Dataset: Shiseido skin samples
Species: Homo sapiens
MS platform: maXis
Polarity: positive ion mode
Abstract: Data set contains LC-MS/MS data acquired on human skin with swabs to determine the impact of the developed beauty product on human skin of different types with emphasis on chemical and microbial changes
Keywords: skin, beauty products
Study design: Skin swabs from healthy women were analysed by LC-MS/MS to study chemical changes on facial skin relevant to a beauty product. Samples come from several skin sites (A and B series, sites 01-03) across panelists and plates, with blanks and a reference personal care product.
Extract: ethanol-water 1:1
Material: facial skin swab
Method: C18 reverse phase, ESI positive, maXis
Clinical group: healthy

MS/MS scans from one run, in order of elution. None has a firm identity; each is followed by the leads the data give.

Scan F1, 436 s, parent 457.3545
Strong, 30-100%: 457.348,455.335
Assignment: Tentative composition C24H50NaO6+. Another ion of the same compound would help confirm this.

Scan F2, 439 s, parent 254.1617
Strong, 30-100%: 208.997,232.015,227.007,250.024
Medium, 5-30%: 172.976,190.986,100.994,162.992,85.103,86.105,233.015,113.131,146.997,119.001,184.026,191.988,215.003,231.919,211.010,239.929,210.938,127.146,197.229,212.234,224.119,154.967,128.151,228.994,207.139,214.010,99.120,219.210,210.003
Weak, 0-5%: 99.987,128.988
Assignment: By mass alone: 113.131 C8H17+, 85.103 C6H13+.

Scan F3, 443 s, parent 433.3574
Strong, 30-100%: 415.340 [C24H47O5+ (loss of H2O)],341.306 [C21H41O3+ (loss of C3H8O3)]
Medium, 5-30%: 131.073,342.316,416.342,123.118 [C9H15+],95.086 [C7H11+],415.388
Weak, 0-5%: 109.103,97.100 [C7H13+],249.252
Assignment: Tentatively 3-(2,3-Dihydroxypropoxy)-2-hydroxypropyl stearate, CCCCCCCCCCCCCCCCCC(=O)OCC(O)COCC(O)CO or a related isomer (C24H48O6, [M+H]+). Class: Glycerolipids. Confidence 0.52.
Possible structures for C24H48O6 [M+H]+ (probability): 3-(2,3-Dihydroxypropoxy)-2-hydroxypropyl stearate, CCCCCCCCCCCCCCCCCC(=O)OCC(O)COCC(O)CO 0.34; CC(C)CCCCCCCCCCCCCCC(=O)OCC(O)COCC(O)CO 0.11; [2-(2,3-dihydroxypropoxy)-3-hydroxypropyl] octadecanoate, CCCCCCCCCCCCCCCCCC(=O)OCC(CO)OCC(O)CO 0.03; something else 0.52

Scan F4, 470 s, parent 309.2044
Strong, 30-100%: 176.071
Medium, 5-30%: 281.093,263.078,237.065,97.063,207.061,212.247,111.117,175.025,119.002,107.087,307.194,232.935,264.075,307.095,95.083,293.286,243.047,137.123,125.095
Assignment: By mass alone: 111.117 C8H15+, 107.087 C8H11+.

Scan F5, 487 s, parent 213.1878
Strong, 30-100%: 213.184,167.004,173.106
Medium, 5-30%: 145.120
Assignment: Tentative composition C13H25O2+. A better scan would help confirm this.

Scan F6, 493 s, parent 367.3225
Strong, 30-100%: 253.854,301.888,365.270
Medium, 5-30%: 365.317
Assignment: Tentative composition C21H44NaO3+. Another ion of the same compound would help confirm this.

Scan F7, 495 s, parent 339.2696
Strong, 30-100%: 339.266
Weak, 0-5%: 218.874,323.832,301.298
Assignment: Tentative composition C22H36NaO+. Another ion of the same compound would help confirm this.

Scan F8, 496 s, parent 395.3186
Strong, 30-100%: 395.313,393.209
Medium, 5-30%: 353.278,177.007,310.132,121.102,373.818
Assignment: Tentative composition C24H43O4+. A better scan would help confirm this.
